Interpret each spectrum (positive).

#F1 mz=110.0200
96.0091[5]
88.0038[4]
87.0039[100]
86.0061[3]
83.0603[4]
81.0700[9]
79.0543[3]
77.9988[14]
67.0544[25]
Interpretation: Probably not a sample metabolite as such: magnesium adduct ion, MgC2H4N3O+. A better scan would help confirm this. (p = 0.90). RT = 268 s

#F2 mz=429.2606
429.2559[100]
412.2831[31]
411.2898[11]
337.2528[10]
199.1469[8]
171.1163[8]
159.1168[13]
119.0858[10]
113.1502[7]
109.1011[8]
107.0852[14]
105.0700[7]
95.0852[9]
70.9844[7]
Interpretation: By mass alone: 171.1163 C13H15+, 159.1168 C12H15+, 119.0858 C9H11+, 109.1011 C8H13+, 107.0852 C8H11+, 105.0700 C8H9+, 95.0852 C7H11+. No confident formula. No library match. RT = 269 s

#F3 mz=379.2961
379.2954[100] [C22H39N2O3+ precursor]
370.0750[6]
361.2881[13]
333.2582[6]
184.1001[6] [C12H12N2+•]
169.1014[8] [C13H13+]
147.1170[8] [C11H15+]
133.1019[7] [C10H13+]
131.0846[6] [C10H11+]
109.1015[11] [C8H13+]
107.0495[5] [C7H7O+]
95.0857[9] [C7H11+]
81.0699[7] [C6H9+]
72.0812[28] [C4H10N+]
Interpretation: Ion formula probably C22H39N2O3+. A better scan would help confirm this. (p = 0.73). RT = 272 s

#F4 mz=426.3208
373.2740[30] [C24H37O3+ (loss of 2 H2O + NH3)]
356.2659[15]
355.2628[100] [C24H35O2+ (loss of H9NO3)]
337.2529[36] [C24H33O+ (loss of H11NO4)]
187.1472[26] [C14H19+]
173.1320[25] [C13H17+]
161.1321[20] [C12H17+]
159.1165[34] [C12H15+]
147.1164[24] [C11H15+]
145.1008[17] [C11H13+]
121.1011[16] [C9H13+]
119.0852[18] [C9H11+]
107.0854[19] [C8H11+]
95.0854[20] [C7H11+]
Interpretation: [M+NH4]+ of C24H40O5, probably Muricholic acid, CC(CCC(=O)O)C1CCC2C3C(O)C(O)C4CC(O)CCC4(C)C3CCC12C. (p = 0.72). RT = 272 s.
Structure candidates for C24H40O5 [M+NH4]+, most likely first: Muricholic acid, CC(CCC(=O)O)C1CCC2C3C(O)C(O)C4CC(O)CCC4(C)C3CCC12C 0.72 | CC(CCC(=O)O)C1CCC2C3C(O)CC4CC(O)CCC4(C)C3C(O)CC12C 0.05 | something else 0.23

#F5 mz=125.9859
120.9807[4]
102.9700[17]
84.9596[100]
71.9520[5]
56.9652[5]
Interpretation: Probably not a sample metabolite as such: calcium adduct ion, CaC3H4NO2+. (p = 0.65). RT = 276 s

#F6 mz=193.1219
193.1203[20] [C12H17O2+ precursor]
175.1475[4]
175.1115[4] [C12H15O+ (loss of H2O)]
147.1165[81] [C11H15+ (loss of CH2O2)]
135.0438[51] [C8H7O2+ (loss of C4H10)]
133.1007[5] [C10H13+ (loss of C2H4O2)]
133.0646[4]
129.9788[5]
120.0882[4]
119.0853[100] [C9H11+ (loss of C3H6O2)]
111.9682[12]
105.0698[19] [C8H9+ (loss of C4H8O2)]
91.0541[4] [C7H7+ (loss of C5H10O2)]
58.0655[17]
Interpretation: Likely formula C12H16O2 ([M+H]+, ion C12H17O2+). (p = 0.89). RT = 276 s

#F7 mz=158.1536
158.1537[100] [C9H20NO+ precursor]
135.9691[2]
131.0852[2]
117.9592[8]
117.0696[2]
102.0912[41] [C5H12NO+ (loss of C4H8)]
76.9330[3]
57.0703[11] [C4H9+ (loss of C5H11NO)]
Interpretation: Likely formula C9H19NO ([M+H]+, ion C9H20NO+). A better scan would help confirm this. (p = 0.92). RT = 277 s

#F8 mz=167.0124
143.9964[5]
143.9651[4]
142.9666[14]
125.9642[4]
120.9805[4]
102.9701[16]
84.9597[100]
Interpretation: Likely inorganic or metal-containing ion. (p = 0.80). RT = 277 s

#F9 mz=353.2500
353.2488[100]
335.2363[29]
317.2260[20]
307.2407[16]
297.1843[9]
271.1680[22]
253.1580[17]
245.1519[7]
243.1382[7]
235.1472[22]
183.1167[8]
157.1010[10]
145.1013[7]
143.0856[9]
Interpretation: By mass alone: 145.1013 C11H13+, 143.0856 C11H11+. No confident formula. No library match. RT = 278 s

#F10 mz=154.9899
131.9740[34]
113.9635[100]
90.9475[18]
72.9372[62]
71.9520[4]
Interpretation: Likely inorganic or metal-containing ion. (p = 0.80). RT = 279 s

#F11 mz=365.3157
365.3166[100] [C22H41N2O2+ precursor]
348.2893[74] [C22H38NO2+ (loss of NH3)]
262.8020[6]
239.8678[6]
145.1649[6]
138.0542[6] [C7H8NO2+]
95.0848[6] [C7H11+]
93.0698[10] [C7H9+]
90.9688[5]
72.9267[5]
72.0811[73] [C4H10N+]
70.0652[11] [C4H8N+]
Interpretation: Tentatively the lipid FA 18:3;O amide of putrescine (C22H40N2O2, [M+H]+). (p = 0.78). RT = 280 s

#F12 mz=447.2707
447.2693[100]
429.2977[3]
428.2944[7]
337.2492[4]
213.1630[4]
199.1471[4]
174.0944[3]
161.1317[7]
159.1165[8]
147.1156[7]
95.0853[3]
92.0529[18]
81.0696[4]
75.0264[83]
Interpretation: Ion formula probably C24H40NaO6+. This ion alone may not settle the call. RT = 281 s

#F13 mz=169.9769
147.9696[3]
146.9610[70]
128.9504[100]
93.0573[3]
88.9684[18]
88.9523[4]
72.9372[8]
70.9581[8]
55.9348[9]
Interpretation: Likely inorganic or metal-containing ion. (p = 0.80). RT = 285 s

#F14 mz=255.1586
232.9277[11]
195.1374[100] [C12H19O2+ (loss of C2H4O2)]
193.1569[7]
167.8167[6]
151.1471[9] [C11H19+ (loss of C3H4O4)]
149.1321[7] [C11H17+ (loss of C3H6O4)]
148.0177[5]
139.0751[21] [C8H11O2+ (loss of C6H12O2)]
135.0806[7] [C9H11O+ (loss of C5H12O3)]
109.1010[23] [C8H13+ (loss of C6H10O4)]
107.9963[5]
57.0703[6] [C4H9+ (loss of C10H14O4)]
Interpretation: Likely formula C14H22O4 ([M+H]+, ion C14H23O4+). (p = 0.87). RT = 288 s

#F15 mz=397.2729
397.2675[49]
187.1488[4] [C14H19+]
173.1324[22] [C13H17+]
161.1322[18] [C12H17+]
160.1201[7]
159.1167[100] [C12H15+]
145.1009[5] [C11H13+]
135.1161[4] [C10H15+]
133.1007[5] [C10H13+]
131.0845[5] [C10H11+]
121.1010[7] [C9H13+]
119.0853[5] [C9H11+]
105.0700[5] [C8H9+]
95.0850[4] [C7H11+]
Interpretation: Ion formula probably C26H37O3+. (p = 0.58). RT = 288 s

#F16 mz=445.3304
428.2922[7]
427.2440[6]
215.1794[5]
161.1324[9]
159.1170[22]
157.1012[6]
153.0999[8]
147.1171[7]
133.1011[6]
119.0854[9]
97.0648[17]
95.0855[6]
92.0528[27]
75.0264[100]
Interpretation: Ion formula C28H45O4+; adduct and structure open. A better scan would help confirm this. RT = 291 s

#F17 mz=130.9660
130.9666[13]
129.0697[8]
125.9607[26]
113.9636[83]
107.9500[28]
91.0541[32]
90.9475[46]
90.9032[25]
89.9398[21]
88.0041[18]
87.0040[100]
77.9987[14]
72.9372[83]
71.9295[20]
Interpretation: Likely inorganic or metal-containing ion. (p = 0.80). RT = 293 s

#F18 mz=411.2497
411.2479[100] [C24H36NaO4+ precursor]
357.2458[7]
313.1808[6]
225.1634[8] [C17H21+ (loss of C7H15NaO4)]
201.1651[7]
169.1005[10] [C13H13+]
161.1317[9] [C12H17+]
159.1167[6] [C12H15+]
145.1004[7] [C11H13+]
139.0750[7] [C8H11O2+]
119.0856[11] [C9H11+]
109.1007[8] [C8H13+]
95.0855[8] [C7H11+]
81.0699[6] [C6H9+]
Interpretation: Ion formula probably C24H36NaO4+. (p = 0.72). RT = 294 s

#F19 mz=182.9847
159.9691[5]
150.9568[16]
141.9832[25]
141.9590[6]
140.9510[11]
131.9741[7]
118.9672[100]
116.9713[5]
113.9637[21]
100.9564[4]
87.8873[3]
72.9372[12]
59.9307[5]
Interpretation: Likely inorganic or metal-containing ion. (p = 0.80). RT = 295 s

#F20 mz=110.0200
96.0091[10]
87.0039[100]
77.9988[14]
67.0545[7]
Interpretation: Probably not a sample metabolite as such: magnesium adduct ion, MgC2H4N3O+. A better scan would help confirm this. (p = 0.90). RT = 295 s

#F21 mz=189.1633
189.1633[100] [C14H21+ precursor]
161.1323[7] [C12H17+ (loss of C2H4)]
149.0229[71]
147.1165[21] [C11H15+ (loss of C3H6)]
133.1008[34] [C10H13+ (loss of C4H8)]
119.0855[32] [C9H11+ (loss of C5H10)]
107.0854[11] [C8H11+ (loss of C6H10)]
105.0699[10] [C8H9+ (loss of C6H12)]
103.9953[4]
95.0853[21] [C7H11+ (loss of C7H10)]
93.0693[8] [C7H9+ (loss of C7H12)]
83.0849[5] [C6H11+ (loss of C8H10)]
81.0699[9] [C6H9+ (loss of C8H12)]
62.9668[4]
Interpretation: Ion formula C14H21+; adduct and structure open. (p = 1.00). RT = 300 s.
Structure candidates for C14H22O [M+H-H2O]+, most likely first: C=C(C)C1CCC2(C)CCC(O)C=C2C1 0.07 | CC1(O)CCC2C=CCC3C(C21)C3(C)C (in silico) 0.03 | CC1=CC2(C=CC(C)O2)C(C(C)C)CC1 0.03 | something else 0.87

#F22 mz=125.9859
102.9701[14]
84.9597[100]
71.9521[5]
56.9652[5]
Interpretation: Probably not a sample metabolite as such: calcium adduct ion, CaC3H4NO2+. (p = 0.65). RT = 302 s

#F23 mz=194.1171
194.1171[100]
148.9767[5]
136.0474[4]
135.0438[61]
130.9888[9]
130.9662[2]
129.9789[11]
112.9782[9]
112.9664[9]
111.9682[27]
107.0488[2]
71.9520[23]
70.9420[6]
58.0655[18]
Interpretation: Likely formula C11H16NO2 ([M]+, ion C11H16NO2+). RT = 303 s

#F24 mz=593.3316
344.1729[4]
343.1649[5] [C19H23N2O4+]
303.1693[43] [C17H23N2O3+]
181.1053[5]
180.1015[100] [C10H14NO2+]
124.0752[13] [C7H10NO+]
Interpretation: [M+H]+ of C33H44N4O6, probably Urobilinogen, CCC1=C(C)C(Cc2[nH]c(Cc3[nH]c(CC4NC(=O)C(C)=C4CC)c(C)c3CCC(=O)O)c(CCC(=O)O)c2C)NC1=O. Likely class: Tetrapyrroles and derivatives. (p = 0.70). RT = 305 s.
Structure candidates for C33H44N4O6 [M+H]+, most likely first: Urobilinogen, CCC1=C(C)C(Cc2[nH]c(Cc3[nH]c(CC4NC(=O)C(C)=C4CC)c(C)c3CCC(=O)O)c(CCC(=O)O)c2C)NC1=O 0.70 | CCC1=C(C)C(Cc2[nH]c(Cc3[nH]c(CC4NC(=O)C(CC)=C4C)c(C)c3CCC(=O)O)c(CCC(=O)O)c2C)NC1=O 0.06 | something else 0.24

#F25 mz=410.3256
407.1684[17]
358.2814[10]
357.2775[100] [C24H37O2+ (loss of 2 H2O + NH3)]
175.1486[11] [C13H19+]
173.1324[18] [C13H17+]
173.0962[12] [C12H13O+]
161.1328[18] [C12H17+]
149.1321[10] [C11H17+]
147.1172[35] [C11H15+]
135.1174[18] [C10H15+]
119.0854[14] [C9H11+]
109.1009[18] [C8H13+]
95.0856[31] [C7H11+]
81.0702[12] [C6H9+]
Interpretation: [M+NH4]+ of C24H40O4; probably Hyodeoxycholic acid, CC(CCC(=O)O)C1CCC2C3CC(O)C4CC(O)CCC4(C)C3CCC12C or a near isomer. Likely class: Steroids and steroid derivatives. (p = 0.77). RT = 307 s.
Structure candidates for C24H40O4 [M+NH4]+, most likely first: Hyodeoxycholic acid, CC(CCC(=O)O)C1CCC2C3CC(O)C4CC(O)CCC4(C)C3CCC12C 0.07 | 11beta,12beta-Dihydroxy-5beta-cholan-24-oic Acid, CC(CCC(=O)O)C1CCC2C3CCC4CCCCC4(C)C3C(O)C(O)C12C 0.07 | CC(CCC(=O)O)C1CCC2C3CCC4CC(O)CCC4(C)C3C(O)CC12C 0.06 | 1beta,3alpha-Dihydroxy-5beta-cholan-24-oic Acid, CC(CCC(=O)O)C1CCC2C3CCC4CC(O)CC(O)C4(C)C3CCC12C 0.04 | CC1C(O)C2C3CCC(CCCC(=O)O)C3(C)CCC2C2(C)CCC(O)CC12 0.03 | something else 0.73

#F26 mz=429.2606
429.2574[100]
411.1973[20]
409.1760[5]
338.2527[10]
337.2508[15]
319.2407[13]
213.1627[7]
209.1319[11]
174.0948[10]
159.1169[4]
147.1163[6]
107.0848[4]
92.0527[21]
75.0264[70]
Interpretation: By mass alone: 159.1169 C12H15+, 147.1163 C11H15+, 107.0848 C8H11+. No confident formula. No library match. RT = 307 s

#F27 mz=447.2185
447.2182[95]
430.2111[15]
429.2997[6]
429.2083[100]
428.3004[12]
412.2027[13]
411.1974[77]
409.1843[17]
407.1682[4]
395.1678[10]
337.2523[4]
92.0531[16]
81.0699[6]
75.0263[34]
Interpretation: Precursor loses H2O to 429.2083, 2 H2O to 411.1974. By mass alone: 81.0699 C6H9+. Tentative formulas, best first: C25H35O5S+ (64% of fragment height). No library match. RT = 309 s

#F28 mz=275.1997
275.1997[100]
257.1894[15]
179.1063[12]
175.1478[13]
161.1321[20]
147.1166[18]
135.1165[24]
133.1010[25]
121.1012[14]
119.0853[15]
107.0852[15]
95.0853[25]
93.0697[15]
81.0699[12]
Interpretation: Precursor loses H2O to 257.1894. By mass alone: 161.1321 C12H17+, 147.1166 C11H15+, 135.1165 C10H15+, 133.1010 C10H13+, 121.1012 C9H13+, 119.0853 C9H11+, 107.0852 C8H11+, 95.0853 C7H11+, 93.0697 C7H9+, 81.0699 C6H9+. No confident formula. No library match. RT = 310 s

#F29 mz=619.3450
327.1670[20]
316.1705[10]
315.1667[100]
203.0866[6]
202.0833[92] [C10H13NNaO2+]
184.0731[3]
148.0729[22] [C7H11NNaO+]
Interpretation: [M+Na]+ of C33H48N4O6, probably Stercobilinogen, CCC1C(=O)NC(Cc2[nH]c(Cc3[nH]c(CC4NC(=O)C(C)C4CC)c(C)c3CCC(=O)O)c(CCC(=O)O)c2C)C1C. (p = 0.77). RT = 310 s.
Structure candidates for C33H48N4O6 [M+Na]+, most likely first: Stercobilinogen, CCC1C(=O)NC(Cc2[nH]c(Cc3[nH]c(CC4NC(=O)C(C)C4CC)c(C)c3CCC(=O)O)c(CCC(=O)O)c2C)C1C 0.77 | something else 0.23

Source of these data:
Organism or sample type: Rattus
Instrument: Q Exactive
Study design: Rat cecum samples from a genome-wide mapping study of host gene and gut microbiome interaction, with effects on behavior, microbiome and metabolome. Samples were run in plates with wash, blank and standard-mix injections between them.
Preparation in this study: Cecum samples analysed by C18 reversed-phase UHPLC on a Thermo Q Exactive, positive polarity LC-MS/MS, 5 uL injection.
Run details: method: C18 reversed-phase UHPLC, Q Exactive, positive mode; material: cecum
Title: SEED - Rat Cecum
Keywords: SEED, CMI, rat, cecum
